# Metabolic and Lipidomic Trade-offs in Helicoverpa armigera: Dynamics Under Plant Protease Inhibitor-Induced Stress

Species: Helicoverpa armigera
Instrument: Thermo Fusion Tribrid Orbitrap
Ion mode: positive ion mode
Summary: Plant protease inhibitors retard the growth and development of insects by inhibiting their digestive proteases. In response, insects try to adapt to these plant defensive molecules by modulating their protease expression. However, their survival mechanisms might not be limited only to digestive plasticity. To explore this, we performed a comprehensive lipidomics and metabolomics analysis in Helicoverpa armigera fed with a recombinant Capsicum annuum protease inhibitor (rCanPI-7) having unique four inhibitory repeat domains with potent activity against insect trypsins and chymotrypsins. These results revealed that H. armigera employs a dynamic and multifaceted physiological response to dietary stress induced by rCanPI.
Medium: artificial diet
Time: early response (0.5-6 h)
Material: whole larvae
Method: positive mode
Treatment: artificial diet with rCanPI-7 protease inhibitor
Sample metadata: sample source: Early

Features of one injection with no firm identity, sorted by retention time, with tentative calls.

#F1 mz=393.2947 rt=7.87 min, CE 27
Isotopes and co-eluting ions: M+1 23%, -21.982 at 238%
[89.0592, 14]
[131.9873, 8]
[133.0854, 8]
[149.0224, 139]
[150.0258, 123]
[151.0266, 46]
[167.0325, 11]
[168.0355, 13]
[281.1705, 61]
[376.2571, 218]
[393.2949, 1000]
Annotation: Ion formula C22H42NaO4+; adduct and structure open.

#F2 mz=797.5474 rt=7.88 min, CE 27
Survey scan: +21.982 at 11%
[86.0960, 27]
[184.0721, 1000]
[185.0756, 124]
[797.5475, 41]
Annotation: Tentatively the lipid PC 36:5;O (C44H78NO9P, [M+H]+). What was isolated is the M+1 isotope of that ion. (p = 0.68)

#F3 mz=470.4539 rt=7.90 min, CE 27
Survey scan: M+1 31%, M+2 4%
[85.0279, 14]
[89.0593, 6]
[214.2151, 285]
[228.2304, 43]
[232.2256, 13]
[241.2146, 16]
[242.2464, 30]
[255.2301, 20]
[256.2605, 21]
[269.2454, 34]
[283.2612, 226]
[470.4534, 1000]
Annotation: Tentatively the lipid Cer 29:0;O2 (C29H59NO3, [M+H]+). This scan alone may not settle the call. (p = 0.51).
Annotated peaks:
  85.0279: C4H5O2+
  214.2151: C13H28NO+
  228.2304: C14H30NO+
  232.2256: C13H30NO2+
  241.2146: C15H29O2+
  242.2464: C15H32NO+
  255.2301: C16H31O2+
  256.2605: C16H34NO+
  269.2454: C17H33O2+
  283.2612: C18H35O2+
  470.4534: precursor

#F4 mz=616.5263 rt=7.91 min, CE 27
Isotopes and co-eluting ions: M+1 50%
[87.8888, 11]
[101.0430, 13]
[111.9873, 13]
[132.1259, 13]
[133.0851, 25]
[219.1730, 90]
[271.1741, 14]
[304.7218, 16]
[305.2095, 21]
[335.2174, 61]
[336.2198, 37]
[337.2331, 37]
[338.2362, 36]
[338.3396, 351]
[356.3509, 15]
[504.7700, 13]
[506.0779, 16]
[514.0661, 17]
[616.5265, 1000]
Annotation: Tentative composition C39H70NO4+. (p = 0.65).
Possible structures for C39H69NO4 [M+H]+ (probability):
  CCCCCCCCCCCCCCCCCCCC(=O)NCCOC(=O)CCc1cc(C(C)(C)C)c(O)c(C(C)(C)C)c1 (in silico), p=0.10
  not listed, p=0.90
Annotated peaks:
  219.1730: C15H23O+
  305.2095: C19H29O3+
  335.2174: C20H31O4+
  337.2331: C20H33O4+
  338.3396: C22H44NO+
  356.3509: C22H46NO2+
  616.5265: precursor

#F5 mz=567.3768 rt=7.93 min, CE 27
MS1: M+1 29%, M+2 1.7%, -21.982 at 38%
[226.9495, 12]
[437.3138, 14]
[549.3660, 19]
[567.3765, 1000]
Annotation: Likely formula C29H56N2O5S ([M+Na]+, ion C29H56N2NaO5S+). Likely class: Fatty Acyls. This ion alone may not settle the call. (p = 0.87).
Annotated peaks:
  549.3660: C29H54N2NaO4S+ (loss of H2O)
  567.3765: precursor

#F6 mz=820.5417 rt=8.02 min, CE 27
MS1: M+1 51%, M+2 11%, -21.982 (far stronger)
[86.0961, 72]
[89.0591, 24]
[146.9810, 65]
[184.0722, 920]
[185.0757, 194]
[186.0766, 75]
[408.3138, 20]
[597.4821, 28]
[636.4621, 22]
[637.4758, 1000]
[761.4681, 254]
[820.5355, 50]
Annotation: Precursor loses C3H9N to 761.4681. By mass alone: 86.0961 C5H12N+.

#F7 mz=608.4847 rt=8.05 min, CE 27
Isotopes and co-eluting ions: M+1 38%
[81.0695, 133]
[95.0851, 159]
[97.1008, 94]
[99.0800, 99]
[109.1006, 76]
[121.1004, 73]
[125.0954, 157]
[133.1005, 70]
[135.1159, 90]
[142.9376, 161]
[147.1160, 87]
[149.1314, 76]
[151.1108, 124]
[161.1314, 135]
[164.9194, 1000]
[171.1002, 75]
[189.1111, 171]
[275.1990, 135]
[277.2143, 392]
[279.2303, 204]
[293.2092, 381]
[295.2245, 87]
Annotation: By mass alone: 161.1314 C12H17+, 149.1314 C11H17+, 147.1160 C11H15+, 135.1159 C10H15+, 133.1005 C10H13+, 121.1004 C9H13+, 109.1006 C8H13+, 97.1008 C7H13+, 95.0851 C7H11+, 81.0695 C6H9+.

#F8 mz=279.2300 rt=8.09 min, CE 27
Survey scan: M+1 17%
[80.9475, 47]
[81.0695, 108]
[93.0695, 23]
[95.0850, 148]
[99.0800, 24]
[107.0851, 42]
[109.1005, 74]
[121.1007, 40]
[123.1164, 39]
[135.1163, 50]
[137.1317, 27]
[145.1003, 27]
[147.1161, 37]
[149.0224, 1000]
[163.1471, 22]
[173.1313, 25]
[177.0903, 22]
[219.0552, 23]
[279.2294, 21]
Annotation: Tentative composition C18H31O2+. Much of the strong signal is not assigned to this ion.

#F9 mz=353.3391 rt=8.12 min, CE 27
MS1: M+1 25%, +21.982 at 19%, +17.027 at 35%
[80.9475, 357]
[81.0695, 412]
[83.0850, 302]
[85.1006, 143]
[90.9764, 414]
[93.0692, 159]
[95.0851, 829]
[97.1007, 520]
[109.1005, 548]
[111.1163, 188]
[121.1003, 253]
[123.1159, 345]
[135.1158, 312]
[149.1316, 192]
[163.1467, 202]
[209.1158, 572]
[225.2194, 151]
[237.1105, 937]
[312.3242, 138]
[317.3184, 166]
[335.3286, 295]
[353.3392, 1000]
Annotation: Likely formula C23H44O2 ([M+H]+, ion C23H45O2+). (p = 0.77).
Possible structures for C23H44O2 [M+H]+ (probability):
  tricosane-2,21-dione, CCC(=O)CCCCCCCCCCCCCCCCCCC(C)=O, p=0.11
  not listed, p=0.89
Annotated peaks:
  81.0695: C6H9+
  83.0850: C6H11+
  85.1006: C6H13+
  93.0692: C7H9+
  95.0851: C7H11+
  97.1007: C7H13+
  109.1005: C8H13+
  111.1163: C8H15+
  121.1003: C9H13+
  123.1159: C9H15+
  135.1158: C10H15+
  149.1316: C11H17+
  163.1467: C12H19+
  225.2194: C15H29O+
  317.3184: C23H41+ (loss of 2 H2O)
  335.3286: C23H43O+ (loss of H2O)
  353.3392: precursor

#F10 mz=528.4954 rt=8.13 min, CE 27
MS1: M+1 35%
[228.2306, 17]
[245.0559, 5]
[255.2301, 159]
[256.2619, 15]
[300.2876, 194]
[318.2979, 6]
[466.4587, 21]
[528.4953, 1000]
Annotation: Tentative composition C32H66NO4+. Likely class: Fatty Acyls. (p = 0.53).
Possible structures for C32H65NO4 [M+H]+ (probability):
  CCCCCCCCCCCCCC(=O)OCCN(CCCCCCCCCCCC)CCOCCO (in silico), p=0.10
  not listed, p=0.90
Annotated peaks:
  228.2306: C14H30NO+
  255.2301: C16H31O2+
  256.2619: C16H34NO+
  300.2876: C18H38NO2+
  466.4587: C30H60NO2+ (loss of C2H6O2)
  528.4953: precursor

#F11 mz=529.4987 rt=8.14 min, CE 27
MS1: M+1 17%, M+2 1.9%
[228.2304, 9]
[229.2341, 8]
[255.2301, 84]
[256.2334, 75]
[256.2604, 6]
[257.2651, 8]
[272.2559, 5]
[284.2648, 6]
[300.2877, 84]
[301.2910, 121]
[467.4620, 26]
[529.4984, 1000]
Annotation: Tentative composition C32H66NO4+. What was isolated is the M+1 isotope of that ion.

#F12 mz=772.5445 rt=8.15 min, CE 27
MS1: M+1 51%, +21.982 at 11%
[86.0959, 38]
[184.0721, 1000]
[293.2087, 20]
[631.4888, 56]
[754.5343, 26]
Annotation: Probably PC 34:3;O, C42H78NO9P, as [M+H]+. (p = 0.82).
Annotated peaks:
  184.0721: C5H15NO4P+
  631.4888: C39H67O6+

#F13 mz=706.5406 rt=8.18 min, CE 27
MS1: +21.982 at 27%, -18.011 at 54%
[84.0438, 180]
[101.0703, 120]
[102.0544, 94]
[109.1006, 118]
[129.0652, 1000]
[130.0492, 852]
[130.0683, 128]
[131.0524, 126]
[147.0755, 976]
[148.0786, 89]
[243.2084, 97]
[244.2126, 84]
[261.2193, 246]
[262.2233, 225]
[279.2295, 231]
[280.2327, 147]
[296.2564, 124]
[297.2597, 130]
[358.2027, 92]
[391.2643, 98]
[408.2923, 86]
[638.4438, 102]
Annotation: Tentative composition C36H77NNaO10+. This ion alone may not settle the call. Much of the strong signal is not assigned to this ion.

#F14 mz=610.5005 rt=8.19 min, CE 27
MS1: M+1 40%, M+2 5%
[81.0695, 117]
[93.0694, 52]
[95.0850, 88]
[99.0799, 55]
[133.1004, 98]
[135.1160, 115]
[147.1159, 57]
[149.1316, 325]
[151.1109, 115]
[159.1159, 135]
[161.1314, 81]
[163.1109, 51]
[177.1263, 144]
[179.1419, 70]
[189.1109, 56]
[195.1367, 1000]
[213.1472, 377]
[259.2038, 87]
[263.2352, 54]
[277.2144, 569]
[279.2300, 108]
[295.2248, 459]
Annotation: Likely formula C36H64O6 ([M+NH4]+, ion C36H68NO6+). (p = 0.76).
Annotated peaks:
  81.0695: C6H9+
  93.0694: C7H9+
  95.0850: C7H11+
  99.0799: C6H11O+
  133.1004: C10H13+
  135.1160: C10H15+
  147.1159: C11H15+
  149.1316: C11H17+
  151.1109: C10H15O+
  159.1159: C12H15+
  161.1314: C12H17+
  163.1109: C11H15O+
  177.1263: C12H17O+
  179.1419: C12H19O+
  189.1109: C9H17O4+
  195.1367: C12H19O2+
  213.1472: C12H21O3+
  259.2038: C18H27O+
  263.2352: C18H31O+
  277.2144: C18H29O2+
  279.2300: C18H31O2+
  295.2248: C18H31O3+

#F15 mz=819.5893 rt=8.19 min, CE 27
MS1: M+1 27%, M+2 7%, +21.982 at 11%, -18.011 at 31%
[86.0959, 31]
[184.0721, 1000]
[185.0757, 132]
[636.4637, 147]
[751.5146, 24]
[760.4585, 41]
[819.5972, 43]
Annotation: Probably PC 36:2;O2, C44H84NO10P, as [M+H]+. What was isolated is the M+1 isotope of that ion. (p = 0.72)

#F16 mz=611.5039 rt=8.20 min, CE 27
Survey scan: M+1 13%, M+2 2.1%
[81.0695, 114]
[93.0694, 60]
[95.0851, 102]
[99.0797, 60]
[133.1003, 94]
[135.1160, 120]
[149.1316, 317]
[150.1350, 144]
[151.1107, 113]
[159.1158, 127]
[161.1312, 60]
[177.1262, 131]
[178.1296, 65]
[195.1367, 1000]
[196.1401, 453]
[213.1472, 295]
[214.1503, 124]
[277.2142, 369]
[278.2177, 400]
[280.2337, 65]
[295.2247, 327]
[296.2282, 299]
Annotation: Tentative composition C36H68NO6+. What was isolated is the M+1 isotope of that ion. (p = 0.70)

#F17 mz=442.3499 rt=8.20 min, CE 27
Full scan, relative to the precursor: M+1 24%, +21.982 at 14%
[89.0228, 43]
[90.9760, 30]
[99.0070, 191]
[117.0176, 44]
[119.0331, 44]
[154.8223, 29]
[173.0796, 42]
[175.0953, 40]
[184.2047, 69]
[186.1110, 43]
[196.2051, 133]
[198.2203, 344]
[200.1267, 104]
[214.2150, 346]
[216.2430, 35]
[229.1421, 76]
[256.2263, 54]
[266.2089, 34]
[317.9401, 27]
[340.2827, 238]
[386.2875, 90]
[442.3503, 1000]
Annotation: Tentative composition C25H48NO5+. (p = 0.62).
Annotated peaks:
  89.0228: C3H5O3+
  99.0070: C4H3O3+
  117.0176: C4H5O4+
  119.0331: C4H7O4+
  173.0796: C8H13O4+
  175.0953: C8H15O4+
  184.2047: C12H26N+
  186.1110: C9H16NO3+
  196.2051: C13H26N+
  198.2203: C13H28N+
  200.1267: C10H18NO3+
  214.2150: C13H28NO+
  229.1421: C12H21O4+
  256.2263: C15H30NO2+
  266.2089: C16H28NO2+
  340.2827: C20H38NO3+
  386.2875: C21H40NO5+ (loss of C4H8)
  442.3503: precursor

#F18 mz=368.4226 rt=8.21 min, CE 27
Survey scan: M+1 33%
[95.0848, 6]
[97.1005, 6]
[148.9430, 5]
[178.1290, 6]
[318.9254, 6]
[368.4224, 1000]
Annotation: Tentative composition C25H54N+. This scan alone may not settle the call.

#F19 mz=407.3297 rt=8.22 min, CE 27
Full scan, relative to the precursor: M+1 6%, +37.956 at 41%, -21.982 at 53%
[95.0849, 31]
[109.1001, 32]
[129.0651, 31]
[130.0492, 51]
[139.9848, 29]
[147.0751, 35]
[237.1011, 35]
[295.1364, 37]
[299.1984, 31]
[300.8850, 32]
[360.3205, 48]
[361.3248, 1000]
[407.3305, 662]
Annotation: Tentative composition C23H45NNaO3+. What was isolated is the M+1 isotope of that ion.

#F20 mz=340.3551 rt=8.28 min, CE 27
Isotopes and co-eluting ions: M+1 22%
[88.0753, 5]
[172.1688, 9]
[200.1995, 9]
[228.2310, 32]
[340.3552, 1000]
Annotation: [M+H]+ of C22H45NO; a weak lead is N-octyltetradecanamide, CCCCCCCCCCCCCC(=O)NCCCCCCCC or something close to it. (p = 0.51).
Possible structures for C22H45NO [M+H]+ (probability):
  N-octyltetradecanamide, CCCCCCCCCCCCCC(=O)NCCCCCCCC, p=0.41
  N-decyldodecanamide, CCCCCCCCCCCC(=O)NCCCCCCCCCC, p=0.04
  not listed, p=0.55
Annotated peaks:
  88.0753: C4H10NO+
  172.1688: C10H22NO+
  200.1995: C12H26NO+
  228.2310: C14H30NO+
  340.3552: precursor

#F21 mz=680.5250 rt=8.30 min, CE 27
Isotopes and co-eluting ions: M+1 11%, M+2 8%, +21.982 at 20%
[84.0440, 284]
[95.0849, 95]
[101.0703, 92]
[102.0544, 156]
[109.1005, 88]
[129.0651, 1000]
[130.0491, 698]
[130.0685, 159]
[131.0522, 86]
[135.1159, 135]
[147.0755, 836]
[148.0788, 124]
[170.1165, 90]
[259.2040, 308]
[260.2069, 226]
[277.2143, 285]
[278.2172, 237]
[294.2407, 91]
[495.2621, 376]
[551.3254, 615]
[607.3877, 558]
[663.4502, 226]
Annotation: Tentative composition C36H75NO8P+. The call may need more than this one scan. Much of the strong signal is not assigned to this ion.

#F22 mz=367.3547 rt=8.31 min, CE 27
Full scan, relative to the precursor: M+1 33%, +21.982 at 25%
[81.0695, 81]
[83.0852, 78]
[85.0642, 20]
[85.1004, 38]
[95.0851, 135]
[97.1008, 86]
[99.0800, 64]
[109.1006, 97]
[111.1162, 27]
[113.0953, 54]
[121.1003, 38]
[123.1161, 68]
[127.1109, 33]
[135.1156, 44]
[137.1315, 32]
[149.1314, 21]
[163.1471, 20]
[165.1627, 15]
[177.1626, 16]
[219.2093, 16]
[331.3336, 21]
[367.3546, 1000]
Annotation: Likely formula C24H46O2 ([M+H]+, ion C24H47O2+). (p = 0.85).
Annotated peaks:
  81.0695: C6H9+
  83.0852: C6H11+
  85.0642: C5H9O+
  85.1004: C6H13+
  95.0851: C7H11+
  97.1008: C7H13+
  99.0800: C6H11O+
  109.1006: C8H13+
  111.1162: C8H15+
  113.0953: C7H13O+
  121.1003: C9H13+
  123.1161: C9H15+
  127.1109: C8H15O+
  135.1156: C10H15+
  137.1315: C10H17+
  149.1314: C11H17+
  163.1471: C12H19+
  165.1627: C12H21+
  177.1626: C13H21+
  331.3336: C24H43+ (loss of 2 H2O)
  367.3546: precursor
